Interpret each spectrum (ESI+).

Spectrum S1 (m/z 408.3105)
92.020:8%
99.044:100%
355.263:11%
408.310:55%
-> [M+NH4]+ of C24H38O4; a weak lead is CC(CCC(=O)O)C1CCC2C3CC(=O)C4CC(O)CCC4(C)C3CCC12C or something close to it. Class: Steroids and steroid derivatives. Estimated probability 0.64. RT 2.7 min.
Ranked candidates for C24H38O4 [M+NH4]+: 3a,7k-chenodeoxy-cholic-acid, CC(CCC(=O)O)C1CCC2C3C(=O)CC4CC(O)CCC4(C)C3CCC12C: 0.30; Apocholic acid, CC(CCC(=O)O)C1CCC2=C3CCC4CC(O)CCC4(C)C3CC(O)C21C: 0.23; CC(CCC(=O)O)C1CCC2C3CC(=O)C4CC(O)CCC4(C)C3CCC12C: 0.14; COC(=O)CC(C)C1CCC2C3C(O)CC4CC(=O)CCC4(C)C3CCC12C: 0.04; not listed: 0.29
Peak assignments: m/z 99.044 C5H7O2+; m/z 408.310 C24H42NO4+ precursor

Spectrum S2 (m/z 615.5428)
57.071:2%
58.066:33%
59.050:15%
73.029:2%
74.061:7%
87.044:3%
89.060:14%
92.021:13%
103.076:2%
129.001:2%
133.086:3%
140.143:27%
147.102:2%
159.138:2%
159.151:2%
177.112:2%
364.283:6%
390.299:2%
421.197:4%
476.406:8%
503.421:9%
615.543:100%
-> Small ions: 147.102 C7H15O3+, 140.143 C9H18N+, 133.086 C6H13O3+, 103.076 C5H11O2+, 89.060 C4H9O2+, 87.044 C4H7O2+, 74.061 C3H8NO+, 73.029 C3H5O2+. Often a marker: 89.060 (polyethylene glycol unit); isomers are possible. No formula scored well. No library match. RT 2.7 min.

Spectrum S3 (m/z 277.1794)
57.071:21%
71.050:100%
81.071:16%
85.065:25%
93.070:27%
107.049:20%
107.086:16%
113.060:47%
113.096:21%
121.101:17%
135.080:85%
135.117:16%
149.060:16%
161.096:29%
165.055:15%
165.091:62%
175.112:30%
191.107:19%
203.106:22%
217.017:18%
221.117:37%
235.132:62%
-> Ion C17H25O3+, likely [M+H]+ of C17H24O3; structure open. Estimated probability 0.78. RT 2.6 min.
Peak assignments: m/z 57.071 C4H9+; m/z 71.050 C4H7O+; m/z 81.071 C6H9+ loss of C11H16O3; m/z 85.065 C5H9O+ loss of C12H16O2; m/z 93.070 C7H9+ loss of C10H16O3; m/z 107.049 C7H7O+ loss of C10H18O2; m/z 107.086 C8H11+ loss of C9H14O3; m/z 113.060 C6H9O2+ loss of C11H16O; m/z 113.096 C7H13O+ loss of C10H12O2; m/z 121.101 C9H13+ loss of C8H12O3; m/z 135.080 C9H11O+ loss of C8H14O2; m/z 135.117 C10H15+ loss of C7H10O3; m/z 149.060 C9H9O2+ loss of C8H16O; m/z 161.096 C11H13O+ loss of C6H12O2; m/z 165.055 C9H9O3+ loss of C8H16; m/z 165.091 C10H13O2+ loss of C7H12O; m/z 175.112 C12H15O+ loss of C5H10O2; m/z 191.107 C12H15O2+ loss of C5H10O; m/z 203.106 C13H15O2+ loss of C4H10O; m/z 221.117 C13H17O3+ loss of C4H8

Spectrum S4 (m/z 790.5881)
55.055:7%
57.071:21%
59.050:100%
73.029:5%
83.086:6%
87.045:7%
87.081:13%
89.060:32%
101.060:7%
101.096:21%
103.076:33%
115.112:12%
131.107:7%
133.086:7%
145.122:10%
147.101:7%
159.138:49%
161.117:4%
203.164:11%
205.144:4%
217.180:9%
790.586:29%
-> Ion C39H84NO14+, likely [M+NH4]+ of C39H80O14; structure open. Class: Organooxygen compounds. Estimated probability 0.79. RT 2.7 min.
Peak assignments: m/z 55.055 C4H7+; m/z 57.071 C4H9+; m/z 59.050 C3H7O+; m/z 73.029 C3H5O2+; m/z 83.086 C6H11+; m/z 87.045 C4H7O2+; m/z 87.081 C5H11O+; m/z 89.060 C4H9O2+; m/z 101.060 C5H9O2+; m/z 101.096 C6H13O+; m/z 103.076 C5H11O2+; m/z 115.112 C7H15O+; m/z 131.107 C7H15O2+; m/z 133.086 C6H13O3+; m/z 145.122 C8H17O2+; m/z 147.101 C7H15O3+; m/z 159.138 C9H19O2+; m/z 161.117 C8H17O3+; m/z 203.164 C11H23O3+; m/z 205.144 C10H21O4+; m/z 217.180 C12H25O3+; m/z 790.586 C39H84NO14+ precursor

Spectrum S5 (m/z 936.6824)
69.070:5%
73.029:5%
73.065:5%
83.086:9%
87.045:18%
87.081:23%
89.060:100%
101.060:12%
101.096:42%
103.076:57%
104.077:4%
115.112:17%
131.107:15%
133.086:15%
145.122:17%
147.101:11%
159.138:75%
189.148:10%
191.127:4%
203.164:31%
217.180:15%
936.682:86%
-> Best ion formula, uncertain: C46H98NO17+. The call may need more than this one scan. Estimated probability 0.52. RT 2.6 min.
Peak assignments: m/z 69.070 C5H9+; m/z 73.029 C3H5O2+; m/z 73.065 C4H9O+; m/z 83.086 C6H11+; m/z 87.045 C4H7O2+; m/z 87.081 C5H11O+; m/z 89.060 C4H9O2+; m/z 101.060 C5H9O2+; m/z 101.096 C6H13O+; m/z 103.076 C5H11O2+; m/z 115.112 C7H15O+; m/z 131.107 C7H15O2+; m/z 133.086 C6H13O3+; m/z 145.122 C8H17O2+; m/z 147.101 C7H15O3+; m/z 159.138 C9H19O2+; m/z 189.148 C10H21O3+; m/z 203.164 C11H23O3+; m/z 217.180 C12H25O3+; m/z 936.682 C46H98NO17+ precursor

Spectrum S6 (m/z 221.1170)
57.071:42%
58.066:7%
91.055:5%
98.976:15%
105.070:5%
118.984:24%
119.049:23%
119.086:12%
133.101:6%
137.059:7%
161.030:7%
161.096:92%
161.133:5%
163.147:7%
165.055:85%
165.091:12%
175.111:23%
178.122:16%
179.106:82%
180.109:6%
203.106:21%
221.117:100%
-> Ion C13H17O3+, likely [M+H]+ of C13H16O3; structure open. Estimated probability 0.73. RT 2.6 min.
Peak assignments: m/z 57.071 C4H9+ loss of C9H8O3; m/z 91.055 C7H7+ loss of C6H10O3; m/z 105.070 C8H9+ loss of C5H8O3; m/z 119.049 C8H7O+ loss of C5H10O2; m/z 119.086 C9H11+ loss of C4H6O3; m/z 133.101 C10H13+ loss of C3H4O3; m/z 137.059 C8H9O2+ loss of C5H8O; m/z 161.096 C11H13O+ loss of C2H4O2; m/z 165.055 C9H9O3+ loss of C4H8; m/z 165.091 C10H13O2+ loss of C3H4O; m/z 179.106 C11H15O2+ loss of C2H2O; m/z 203.106 C13H15O2+ loss of H2O; m/z 221.117 C13H17O3+ precursor

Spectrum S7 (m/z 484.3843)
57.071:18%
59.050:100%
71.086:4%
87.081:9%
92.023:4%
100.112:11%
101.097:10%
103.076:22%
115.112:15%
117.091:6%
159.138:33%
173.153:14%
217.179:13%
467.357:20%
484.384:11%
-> Best ion formula, uncertain: C24H54NO8+. Estimated probability 0.52. RT 2.6 min.
Peak assignments: m/z 57.071 C4H9+; m/z 59.050 C3H7O+; m/z 71.086 C5H11+; m/z 87.081 C5H11O+; m/z 101.097 C6H13O+; m/z 103.076 C5H11O2+; m/z 115.112 C7H15O+; m/z 117.091 C6H13O2+; m/z 159.138 C9H19O2+; m/z 173.153 C10H21O2+; m/z 484.384 C24H54NO8+ precursor

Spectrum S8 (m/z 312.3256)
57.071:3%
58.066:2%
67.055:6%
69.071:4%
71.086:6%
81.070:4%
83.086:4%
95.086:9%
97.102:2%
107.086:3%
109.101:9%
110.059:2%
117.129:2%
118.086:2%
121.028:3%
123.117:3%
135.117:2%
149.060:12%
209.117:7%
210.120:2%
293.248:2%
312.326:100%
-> Best ion formula, uncertain: C20H42NO+. The call may need more than this one scan. Estimated probability 0.76. RT 2.7 min.
Ranked candidates for C20H41NO [M+H]+: Icosanamide, CCCCCCCCCCCCCCCCCCCC(N)=O: 0.25; not listed: 0.75
Peak assignments: m/z 57.071 C4H9+; m/z 58.066 C3H8N+; m/z 67.055 C5H7+; m/z 69.071 C5H9+; m/z 71.086 C5H11+; m/z 81.070 C6H9+; m/z 83.086 C6H11+; m/z 95.086 C7H11+; m/z 97.102 C7H13+; m/z 107.086 C8H11+; m/z 109.101 C8H13+; m/z 123.117 C9H15+ loss of C11H27NO; m/z 135.117 C10H15+ loss of C10H27NO; m/z 312.326 C20H42NO+ precursor

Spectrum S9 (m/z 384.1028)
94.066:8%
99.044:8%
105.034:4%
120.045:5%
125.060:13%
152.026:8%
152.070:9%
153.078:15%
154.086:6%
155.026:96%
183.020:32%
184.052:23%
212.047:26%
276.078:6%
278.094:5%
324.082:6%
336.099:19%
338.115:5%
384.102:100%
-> Ion C18H23ClNO4S+, likely [M+H]+ of C18H22ClNO4S; structure open. Class: Carboxylic acids and derivatives. Estimated probability 0.87. RT 2.6 min.
Peak assignments: m/z 94.066 C6H8N+; m/z 99.044 C5H7O2+; m/z 105.034 C7H5O+; m/z 120.045 C7H6NO+; m/z 125.060 C7H9O2+; m/z 152.026 C8H7ClN+; m/z 152.070 C8H10NO2+; m/z 153.078 C8H11NO2+•; m/z 154.086 C8H12NO2+; m/z 155.026 C8H8ClO+; m/z 183.020 C9H8ClO2+; m/z 184.052 C9H11ClNO+; m/z 212.047 C10H11ClNO2+ loss of C8H12O2S; m/z 276.078 C15H15ClNO2+ loss of C3H8O2S; m/z 324.082 C16H19ClNO2S+ loss of C2H4O2; m/z 338.115 C17H21ClNO4+ loss of CH2S; m/z 384.102 C18H23ClNO4S+ precursor

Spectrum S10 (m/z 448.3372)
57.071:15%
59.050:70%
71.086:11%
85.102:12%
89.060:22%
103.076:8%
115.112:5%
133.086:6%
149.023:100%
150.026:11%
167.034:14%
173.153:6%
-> Small ions: 149.023 C8H5O3+, 115.112 C7H15O+, 103.076 C5H11O2+, 89.060 C4H9O2+, 85.102 C6H13+, 71.086 C5H11+. Often a marker: 149.023 (phthalate), 89.060 (polyethylene glycol unit); isomers are possible. No formula scored well. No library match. RT 2.6 min.

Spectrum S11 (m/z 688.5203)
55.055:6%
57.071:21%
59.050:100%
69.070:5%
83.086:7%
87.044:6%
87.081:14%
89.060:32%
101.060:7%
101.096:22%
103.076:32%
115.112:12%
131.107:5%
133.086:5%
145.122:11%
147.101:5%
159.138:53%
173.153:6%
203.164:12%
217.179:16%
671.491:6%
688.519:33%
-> Ion C34H74NO12+, likely [M+NH4]+ of C34H70O12; structure open. Class: Organooxygen compounds. Estimated probability 0.88. RT 2.6 min.
Peak assignments: m/z 55.055 C4H7+; m/z 57.071 C4H9+; m/z 59.050 C3H7O+; m/z 69.070 C5H9+; m/z 83.086 C6H11+; m/z 87.044 C4H7O2+; m/z 87.081 C5H11O+; m/z 89.060 C4H9O2+; m/z 101.060 C5H9O2+; m/z 101.096 C6H13O+; m/z 103.076 C5H11O2+; m/z 115.112 C7H15O+; m/z 131.107 C7H15O2+; m/z 133.086 C6H13O3+; m/z 145.122 C8H17O2+; m/z 147.101 C7H15O3+; m/z 159.138 C9H19O2+; m/z 173.153 C10H21O2+; m/z 203.164 C11H23O3+; m/z 217.179 C12H25O3+; m/z 688.519 C34H74NO12+ precursor

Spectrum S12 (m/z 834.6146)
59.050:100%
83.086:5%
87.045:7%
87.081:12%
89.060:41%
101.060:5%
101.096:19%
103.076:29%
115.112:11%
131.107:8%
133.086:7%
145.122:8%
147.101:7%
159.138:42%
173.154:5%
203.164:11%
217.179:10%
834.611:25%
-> Ion C41H88NO15+, likely [M+NH4]+ of C41H84O15; structure open. Estimated probability 0.78. RT 2.6 min.
Peak assignments: m/z 59.050 C3H7O+; m/z 83.086 C6H11+; m/z 87.045 C4H7O2+; m/z 87.081 C5H11O+; m/z 89.060 C4H9O2+; m/z 101.060 C5H9O2+; m/z 101.096 C6H13O+; m/z 103.076 C5H11O2+; m/z 115.112 C7H15O+; m/z 131.107 C7H15O2+; m/z 133.086 C6H13O3+; m/z 145.122 C8H17O2+; m/z 147.101 C7H15O3+; m/z 159.138 C9H19O2+; m/z 173.154 C10H21O2+; m/z 203.164 C11H23O3+; m/z 834.611 C41H88NO15+ precursor

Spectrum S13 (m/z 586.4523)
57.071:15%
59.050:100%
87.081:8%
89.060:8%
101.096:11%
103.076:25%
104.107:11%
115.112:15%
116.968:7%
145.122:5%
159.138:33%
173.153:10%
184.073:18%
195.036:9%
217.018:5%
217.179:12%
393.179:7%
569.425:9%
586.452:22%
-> Ion C29H64NO10+, likely [M+NH4]+ of C29H60O10; structure open. Class: Organooxygen compounds. Estimated probability 0.78. RT 2.6 min.
Peak assignments: m/z 57.071 C4H9+; m/z 59.050 C3H7O+; m/z 87.081 C5H11O+; m/z 89.060 C4H9O2+; m/z 101.096 C6H13O+; m/z 103.076 C5H11O2+; m/z 115.112 C7H15O+; m/z 145.122 C8H17O2+; m/z 159.138 C9H19O2+; m/z 173.153 C10H21O2+; m/z 184.073 C9H12O4+•; m/z 586.452 C29H64NO10+ precursor

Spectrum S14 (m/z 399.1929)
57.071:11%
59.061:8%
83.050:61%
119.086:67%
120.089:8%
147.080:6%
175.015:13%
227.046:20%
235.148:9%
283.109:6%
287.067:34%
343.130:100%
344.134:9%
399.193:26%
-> Small ions: 119.086 C9H11+, 83.050 C5H7O+. No formula scored well. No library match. RT 2.6 min.

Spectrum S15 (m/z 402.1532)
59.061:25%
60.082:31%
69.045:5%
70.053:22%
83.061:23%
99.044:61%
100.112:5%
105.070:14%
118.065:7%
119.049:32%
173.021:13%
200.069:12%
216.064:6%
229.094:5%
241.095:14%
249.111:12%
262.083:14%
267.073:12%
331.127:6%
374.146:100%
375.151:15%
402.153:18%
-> Small ions: 118.065 C8H8N+, 105.070 C8H9+, 99.044 C5H7O2+, 83.061 C4H7N2+. No formula scored well. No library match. RT 2.7 min.

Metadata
Organism: Homo sapiens
Mass spectrometer: Q-Exactive MS
Study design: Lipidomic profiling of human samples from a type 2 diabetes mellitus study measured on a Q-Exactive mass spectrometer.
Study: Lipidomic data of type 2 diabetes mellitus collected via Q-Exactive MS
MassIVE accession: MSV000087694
